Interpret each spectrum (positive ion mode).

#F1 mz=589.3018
124.0801 5
133.0831 5
136.0703 5
149.1335 5 C11H17+
180.0292 5 C8H6NO4+
180.1032 66 C10H14NO2+
214.0435 11
265.1411 6 C10H21N2O6+
293.2042 7
297.1199 5 C12H17N4O5+
299.1345 35 C12H19N4O5+
301.1534 100
303.1641 16 C21H21NO+•
317.2036 6 C22H25N2+
331.1875 5 C15H27N2O6+
343.1659 4 C19H23N2O4+
467.2398 6
467.3372 6
Call: C33H41N4O6+; most likely C33H40N4O6 as [M+H]+. No structure assigned. Class: Tetrapyrroles and derivatives. Confidence 0.88. Eluted at 7.2 min.
Ranked candidates for C33H40N4O6 [M+H]+: 30% C=CC1=C(C)C(Cc2[nH]c(Cc3[nH]c(CC4NC(=O)C(C)=C4C=C)c(C)c3CCC(=O)O)c(CCC(=O)O)c2C)NC1=O | 3% C=CC1=C(C)C(Cc2[nH]c(Cc3[nH]c(CC4NC(=O)C(C=C)=C4C)c(C)c3CCC(=O)O)c(CCC(=O)O)c2C)NC1=O (in silico) | 67% none of these

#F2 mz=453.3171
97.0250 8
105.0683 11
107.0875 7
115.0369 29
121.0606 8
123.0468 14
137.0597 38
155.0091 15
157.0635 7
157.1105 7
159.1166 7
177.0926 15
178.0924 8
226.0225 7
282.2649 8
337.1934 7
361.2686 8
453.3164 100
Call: Tentative composition C24H46NaO6+. A better scan would help confirm this. Eluted at 6.9 min.

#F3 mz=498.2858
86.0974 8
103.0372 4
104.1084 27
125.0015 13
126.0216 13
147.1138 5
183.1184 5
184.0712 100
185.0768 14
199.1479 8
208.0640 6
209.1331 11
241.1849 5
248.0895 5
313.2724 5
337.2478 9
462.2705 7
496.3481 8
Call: Low-mass fragments fit 104.1084 C5H14NO+, 86.0974 C5H12N+. Formula: undetermined. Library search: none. Eluted at 6.8 min.

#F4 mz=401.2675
93.0707 6 C7H9+
95.0832 4
107.0845 6 C8H11+
109.1016 5 C8H13+
121.1018 10 C9H13+
133.1033 4
135.1158 4
149.1360 4
151.0755 100 C9H11O2+
152.0763 11
163.1111 4
176.0818 5
177.0907 12 C11H13O2+
177.1248 6
189.0908 6 C12H13O2+
191.1056 32 C12H15O2+
192.1089 5
205.1231 17 C13H17O2+
Call: Tentatively 11'-carboxy-gamma-tocotrienol, CC(=CCCC1(C)CCc2cc(O)c(C)c(C)c2O1)CCC=C(C)CCC(=O)O (C25H36O4, [M+H]+). Confidence 0.55. Eluted at 7.3 min.
Ranked candidates for C25H36O4 [M+H]+: 55% 11'-carboxy-gamma-tocotrienol, CC(=CCCC1(C)CCc2cc(O)c(C)c(C)c2O1)CCC=C(C)CCC(=O)O | 45% none of these

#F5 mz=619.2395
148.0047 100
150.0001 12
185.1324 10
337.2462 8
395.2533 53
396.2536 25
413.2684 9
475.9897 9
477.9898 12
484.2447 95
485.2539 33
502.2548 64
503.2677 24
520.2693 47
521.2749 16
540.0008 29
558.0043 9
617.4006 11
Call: Ranked ion formulas (unconfirmed): C28H45O11P2+ 0.15. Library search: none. Eluted at 6.8 min.

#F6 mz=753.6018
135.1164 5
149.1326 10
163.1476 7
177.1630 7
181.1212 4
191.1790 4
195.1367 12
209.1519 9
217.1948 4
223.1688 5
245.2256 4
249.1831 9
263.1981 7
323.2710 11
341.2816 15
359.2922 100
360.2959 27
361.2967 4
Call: Composition C48H81O6+; not identified further. A better scan would help confirm this. Eluted at 7.2 min.

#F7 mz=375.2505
95.0865 9 C7H11+
107.0860 4
109.1015 5 C8H13+
121.0988 4
123.0801 7 C8H11O+
135.0816 3
135.1155 3
149.0943 3
151.0750 100 C9H11O2+
152.0784 11
165.0898 4
175.0758 3
175.1400 4
177.0898 9
189.0838 4
191.1075 25 C12H15O2+
192.1090 5
205.1231 6 C13H17O2+
Call: Tentatively CC(=CCCC1(C)CCc2cc(O)c(C)c(C)c2O1)CCCC(C)C(=O)O (C23H34O4, [M+H]+). Confidence 0.58. Eluted at 7.0 min.
Ranked candidates for C23H34O4 [M+H]+: 58% CC(=CCCC1(C)CCc2cc(O)c(C)c(C)c2O1)CCCC(C)C(=O)O | 42% none of these

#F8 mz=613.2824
126.0208 7
208.0688 7
209.1318 7
319.2398 17
335.2301 7
337.2508 30
338.2561 10
353.2521 6
393.2355 9
460.2498 7
462.2647 100
463.2715 32 C23H43O7S+
464.2614 8
478.2580 8
480.2771 29
481.2765 9
498.2817 9
536.2675 8
Call: [M+NH4]+ of C26H45NO10S2; a weak lead is 3-Sulfocholyltaurine, CC(CCC(=O)NCCS(=O)(=O)O)C1CCC2C3C(O)CC4CC(OS(=O)(=O)O)CCC4(C)C3CC(O)C12C or something close to it. Class: Steroids and steroid derivatives. Confidence 0.52. Eluted at 6.6 min.
Ranked candidates for C26H45NO10S2 [M+NH4]+: 16% 3-Sulfocholyltaurine, CC(CCC(=O)NCCS(=O)(=O)O)C1CCC2C3C(O)CC4CC(OS(=O)(=O)O)CCC4(C)C3CC(O)C12C | 14% CC(CCC(=O)NCCS(=O)(=O)O)C1CCC2C3C(OS(=O)(=O)O)CC4CC(O)CCC4(C)C3CC(O)C12C | 3% CC(CCC(=O)NCCS(=O)(=O)O)C1CCC2C3C(O)CC4CC(O)CCC4(C)C3CC(OS(=O)(=O)O)C12C (in silico) | 67% none of these

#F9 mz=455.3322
95.0922 5
115.0363 30 C3H8NaO3+
141.0527 4 C5H10NaO3+
141.0939 3
147.1139 9
148.0040 4
155.0116 4
157.0185 5
188.1504 3
191.1440 4 C13H19O+
195.1052 4
207.1205 4
214.0166 4
217.1801 4 C12H25O3+
309.1342 4
379.1521 4
455.3330 100 C24H48NaO6+ precursor
Call: C24H48NaO6+; most likely C24H48O6 as [M+Na]+. No structure assigned. Class: Fatty Acyls. A better scan would help confirm this. Confidence 0.93. Eluted at 7.3 min.

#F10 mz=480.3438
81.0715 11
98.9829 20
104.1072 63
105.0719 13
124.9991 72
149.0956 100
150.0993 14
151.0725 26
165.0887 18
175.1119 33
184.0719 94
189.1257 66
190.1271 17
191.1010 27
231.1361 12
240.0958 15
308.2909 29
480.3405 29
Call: Tentative composition C24H51NO6P+. Eluted at 6.8 min.

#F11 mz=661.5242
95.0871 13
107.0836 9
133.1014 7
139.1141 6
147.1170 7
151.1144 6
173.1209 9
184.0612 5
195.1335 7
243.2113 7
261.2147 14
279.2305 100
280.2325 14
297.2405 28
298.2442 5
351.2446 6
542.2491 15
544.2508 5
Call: Low-mass fragments fit 147.1170 C11H15+, 133.1014 C10H13+. Formula: undetermined. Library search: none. Eluted at 6.7 min.

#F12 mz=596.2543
126.0223 37 C2H8NO3S+
199.1472 21 C15H19+
208.0615 28 C10H10NO4+
209.1310 16
213.1627 12 C16H21+
227.1401 22
227.1815 15
228.1525 10 C16H20O+•
319.2384 21
335.2284 15
336.2453 10
337.2519 71 C24H33O+
338.2493 17
368.1827 9
460.2437 8 C19H42NO7S2+
462.2654 100
463.2698 41
464.2740 9
Call: [M+H]+ of C26H45NO10S2; a weak lead is 3-Sulfocholyltaurine, CC(CCC(=O)NCCS(=O)(=O)O)C1CCC2C3C(O)CC4CC(OS(=O)(=O)O)CCC4(C)C3CC(O)C12C or something close to it. Class: Steroids and steroid derivatives. Confidence 0.52. Eluted at 6.6 min.
Ranked candidates for C26H45NO10S2 [M+H]+: 40% 3-Sulfocholyltaurine, CC(CCC(=O)NCCS(=O)(=O)O)C1CCC2C3C(O)CC4CC(OS(=O)(=O)O)CCC4(C)C3CC(O)C12C | 13% CC(CCC(=O)NCCS(=O)(=O)O)C1CCC2C3C(OS(=O)(=O)O)CC4CC(O)CCC4(C)C3CC(O)C12C | 6% CC(CCC(=O)NCCS(=O)(=O)O)C1CCC2C3C(OS(=O)(=O)O)C(O)C4CC(O)CCC4(C)C3CCC12C | 41% none of these

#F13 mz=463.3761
83.0745 7
99.0441 8 C5H7O2+
149.0958 21 C10H13O+
165.0904 100 C10H13O2+
175.1113 7 C12H15O+
177.0894 23
179.1080 11 C11H15O2+
181.0763 6
184.8987 7
191.1041 21
193.1159 6
203.1406 8
205.1244 29
206.0923 6
206.1210 7
219.1385 12 C14H19O2+
255.2136 7
427.3508 9
Call: C29H51O4+; most likely C29H50O4 as [M+H]+. No structure assigned. A better scan would help confirm this. Confidence 0.73. Eluted at 8.6 min.

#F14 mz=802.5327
89.0591 9
109.0660 5 C7H9O+
109.1018 8 C8H13+
133.0872 9
146.9805 6
147.1022 4 C7H15O3+
155.1064 5 C9H15O2+
169.0809 5
177.1089 12
184.0730 100 C5H15NO4P+
197.0810 4 C10H13O4+
219.1599 5 C11H23O4+
283.9953 6 C10H7NO7P+
521.3363 5
619.4721 10
743.4630 5 C43H68O8P+ (loss of C3H9N)
744.4597 5 C42H67NO8P+ (loss of C4H10)
802.5251 6
Call: Tentative composition C46H77NO8P+. Class: Glycerophospholipids. Confidence 0.80. Eluted at 8.4 min.

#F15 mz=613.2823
133.1012 6 C10H13+
135.1193 6
140.0716 8 C7H10NO2+
202.0887 6 C9H16NO2S+
207.1360 7
227.1425 14 C16H19O+
317.2032 27
318.2112 9 C16H32NO3S+
319.2405 12
327.1660 7
337.2516 47
338.2520 8
462.2637 100
463.2643 26
464.2548 8
480.2732 25
481.2694 6 C23H45O6S2+
498.2871 6
Call: [M+NH4]+ of C26H45NO10S2; a weak lead is 3-Sulfocholyltaurine, CC(CCC(=O)NCCS(=O)(=O)O)C1CCC2C3C(O)CC4CC(OS(=O)(=O)O)CCC4(C)C3CC(O)C12C or something close to it. Class: Steroids and steroid derivatives. A better scan would help confirm this. Confidence 0.52. Eluted at 7.1 min.
Ranked candidates for C26H45NO10S2 [M+NH4]+: 22% 3-Sulfocholyltaurine, CC(CCC(=O)NCCS(=O)(=O)O)C1CCC2C3C(O)CC4CC(OS(=O)(=O)O)CCC4(C)C3CC(O)C12C | 11% CC(CCC(=O)NCCS(=O)(=O)O)C1CCC2C3C(OS(=O)(=O)O)CC4CC(O)CCC4(C)C3CC(O)C12C | 67% none of these

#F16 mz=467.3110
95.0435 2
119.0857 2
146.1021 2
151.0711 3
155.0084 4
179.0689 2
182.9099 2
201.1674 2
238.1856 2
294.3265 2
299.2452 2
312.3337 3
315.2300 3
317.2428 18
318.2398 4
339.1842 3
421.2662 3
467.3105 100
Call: Tentative composition C23H48O7P+. A better scan would help confirm this. Eluted at 7.3 min.

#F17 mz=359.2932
93.0714 28
95.0864 43 C7H11+
105.0694 38 C8H9+
107.0867 62 C8H11+
109.1023 45 C8H13+
110.1059 17
119.0841 31
121.1025 59 C9H13+
133.0989 23
134.1052 17
135.1178 100 C10H15+
145.0991 26
147.1167 22 C11H15+
149.1307 54
159.1160 23 C12H15+
163.1450 19
203.1824 16
359.2889 15
Call: Tentatively Lithocholic acid, CC(CCC(=O)O)C1CCC2C3CCC4CC(O)CCC4(C)C3CCC12C (C24H40O3, [M+H-H2O]+). Class: Steroids and steroid derivatives. Confidence 0.57. Eluted at 7.1 min.
Ranked candidates for C24H40O3 [M+H-H2O]+: 57% Lithocholic acid, CC(CCC(=O)O)C1CCC2C3CCC4CC(O)CCC4(C)C3CCC12C | 4% CC(CCC(=O)O)C1CCC2C3CCC4CCCC(O)C4(C)C3CCC12C | 3% 7alpha-Hydroxy-5beta-cholan-24-oic Acid, CC(CCC(=O)O)C1CCC2C3C(O)CC4CCCCC4(C)C3CCC12C | 36% none of these

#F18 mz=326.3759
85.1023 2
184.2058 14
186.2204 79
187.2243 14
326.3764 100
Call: Tentative composition C22H48N+. A better scan would help confirm this. Eluted at 7.9 min.

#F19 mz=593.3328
126.0211 30
159.1136 9 C7H15N2O2+
180.1013 64 C10H14NO2+
181.1050 16
208.0623 27 C10H10NO4+
227.1433 12 C16H19O+
227.1789 13 C17H23+
241.1978 11
262.1099 10
299.1350 25 C12H19N4O5+
301.1541 100 C17H21N2O3+
302.1582 16
319.2415 31 C24H31+
335.2398 10 C24H31O+
337.2503 53 C19H33N2O3+
338.2585 13 C22H32N3+
462.2622 73
463.2642 12
Call: Tentative composition C33H45N4O6+. Class: Tetrapyrroles and derivatives. A better scan would help confirm this. Confidence 0.82. Eluted at 7.1 min.
Ranked candidates for C33H44N4O6 [M+H]+: 9% Urobilinogen, CCC1=C(C)C(Cc2[nH]c(Cc3[nH]c(CC4NC(=O)C(C)=C4CC)c(C)c3CCC(=O)O)c(CCC(=O)O)c2C)NC1=O | 3% CCC1=C(C)C(Cc2[nH]c(Cc3[nH]c(C=C4NC(=O)C(C)C4CC)c(C)c3CCC(O)O)c(CCC(=O)O)c2C)=NC1=O | 3% C=CC1=C(C)C(Cc2[nH]c(Cc3[nH]c(C=C4NC(=O)C(C)C4CC)c(C)c3CCC(O)O)c(CCC(=O)O)c2C)NC1=O | 3% CCC1=C(C)C(Cc2[nH]c(Cc3[nH]c(C=C4NC(O)C(C)C4CC)c(C)c3CCC(=O)O)c(CCC(=O)O)c2C)=NC1=O | 3% C=CC1=C(C)C(Cc2[nH]c(Cc3[nH]c(CC4NC(=O)C(C)C4CC)c(C)c3CCC(=O)O)c(CCC(=O)O)c2C)NC1=O | 79% none of these

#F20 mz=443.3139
93.0730 3
95.0841 8
107.0880 5
111.0475 3
123.0770 10
135.1152 3
149.0965 30 C10H13O+
151.0760 100 C9H11O2+
152.0786 12
161.1341 5
163.0753 3
165.0926 9 C10H13O2+
176.0839 5
177.0963 4
187.1487 3
189.0903 5 C12H13O2+
191.1074 20 C12H15O2+
205.1223 10 C13H17O2+
Call: [M+H]+ of C28H42O4; a weak lead is CC(=CCCC1(C)CCc2c(C)c(O)cc(C)c2O1)CCC=C(C)CCCC(C)C(=O)O or something close to it. Class: Prenol lipids. Confidence 0.51. Eluted at 8.1 min.
Ranked candidates for C28H42O4 [M+H]+: 8% CC(=CCCC1(C)CCc2c(C)c(O)cc(C)c2O1)CCC=C(C)CCCC(C)C(=O)O | 8% COc1cc(C)c2c(c1)CCC(C)(CCC=C(C)CCC=C(C)CCCC(C)C(=O)O)O2 | 7% CC(=CCCC1(C)CCc2cc(O)c(C)c(C)c2O1)CCC=C(C)CCCC(C)C(=O)O (in silico) | 4% COC(=O)C(C)CCCC(C)=CCCC(C)=CCCC1(C)CCc2cc(O)cc(C)c2O1 | 73% none of these

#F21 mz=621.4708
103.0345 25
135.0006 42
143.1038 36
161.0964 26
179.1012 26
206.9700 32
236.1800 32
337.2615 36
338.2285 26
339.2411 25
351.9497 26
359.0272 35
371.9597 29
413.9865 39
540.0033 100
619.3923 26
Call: Tentative composition C35H66NaO7+. A better scan would help confirm this. Much of the strong signal is not assigned to this ion. Eluted at 8.6 min.

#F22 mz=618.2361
147.9733 38
148.0033 100
249.1623 27
266.1356 29 C12H21NNaO4+
272.0034 29
307.2206 39
337.2599 38 C17H37O6+
369.1193 31
391.9659 28
393.9634 36
395.2524 62
415.9841 27
484.2419 48 C21H42NO7S2+
485.1940 29
502.2685 62
504.2691 30
520.2717 85 C26H43NNaO6S+ (loss of H2O4S)
539.9955 46
Call: Tentative composition C26H45NNaO10S2+. Class: Steroids and steroid derivatives. Confidence 0.55. Eluted at 8.0 min.

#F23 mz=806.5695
117.0734 4
133.0830 9
135.0066 7
184.0728 100 C5H15NO4P+
279.2337 6 C18H31O2+
312.9780 4
363.2448 5
363.3004 4 C20H44O3P+
377.2689 15 C23H37O4+
378.2632 8 C22H36NO4+
451.1931 6
451.2781 21
451.3239 6
452.2737 4
453.3129 5 C26H46O4P+
544.2471 4
623.4751 4
806.5684 9 C46H81NO8P+ precursor
Call: C46H81NO8P+; most likely C46H80NO8P as [M+H]+. No structure assigned. Class: Glycerophospholipids. A better scan would help confirm this. Confidence 0.85. Eluted at 7.8 min.

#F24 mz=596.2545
126.0218 22 C2H8NO3S+
180.1024 55 C10H14NO2+
181.1010 8 C14H13+
185.1279 7
208.0629 22 C7H14NO4S+
215.1801 9 C16H23+
225.1611 8
227.1451 13
227.1773 10
301.1530 100
302.1579 24
303.1652 8
319.2491 19
337.2510 42 C24H33O+
338.2498 11
462.2673 53 C22H40NO9+
463.2696 16
480.2687 9
Call: [M+H]+ of C26H45NO10S2; a weak lead is 3-Sulfocholyltaurine, CC(CCC(=O)NCCS(=O)(=O)O)C1CCC2C3C(O)CC4CC(OS(=O)(=O)O)CCC4(C)C3CC(O)C12C or something close to it. Class: Steroids and steroid derivatives. Confidence 0.51. Eluted at 7.2 min.
Ranked candidates for C26H45NO10S2 [M+H]+: 24% 3-Sulfocholyltaurine, CC(CCC(=O)NCCS(=O)(=O)O)C1CCC2C3C(O)CC4CC(OS(=O)(=O)O)CCC4(C)C3CC(O)C12C | 76% none of these

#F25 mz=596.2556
126.0220 36 C2H8NO3S+
199.1489 11 C15H19+
208.0611 36 C10H10NO4+
209.1320 24 C16H17+
225.1606 11
227.1402 50
227.1772 14
241.1596 14 C17H21O+
293.2186 9
319.2416 47 C24H31+
320.2425 10
335.2347 10
337.2498 70
338.2543 21
460.2462 17 C23H40O7S+•
462.2647 100
463.2682 47
478.2668 11
Call: [M+H]+ of C26H45NO10S2; a weak lead is 3-Sulfocholyltaurine, CC(CCC(=O)NCCS(=O)(=O)O)C1CCC2C3C(O)CC4CC(OS(=O)(=O)O)CCC4(C)C3CC(O)C12C or something close to it. Class: Steroids and steroid derivatives. Confidence 0.52. Eluted at 6.6 min.
Ranked candidates for C26H45NO10S2 [M+H]+: 40% 3-Sulfocholyltaurine, CC(CCC(=O)NCCS(=O)(=O)O)C1CCC2C3C(O)CC4CC(OS(=O)(=O)O)CCC4(C)C3CC(O)C12C | 13% CC(CCC(=O)NCCS(=O)(=O)O)C1CCC2C3C(OS(=O)(=O)O)CC4CC(O)CCC4(C)C3CC(O)C12C | 6% CC(CCC(=O)NCCS(=O)(=O)O)C1CCC2C3C(OS(=O)(=O)O)C(O)C4CC(O)CCC4(C)C3CCC12C | 41% none of these

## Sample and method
Source: Mus musculus
Instrument: maXis 4G
Treatment: glycocholic acid gavage
Extract: methanol-water (7:3)
Material: feces
Title: Bile acids gavage experiment
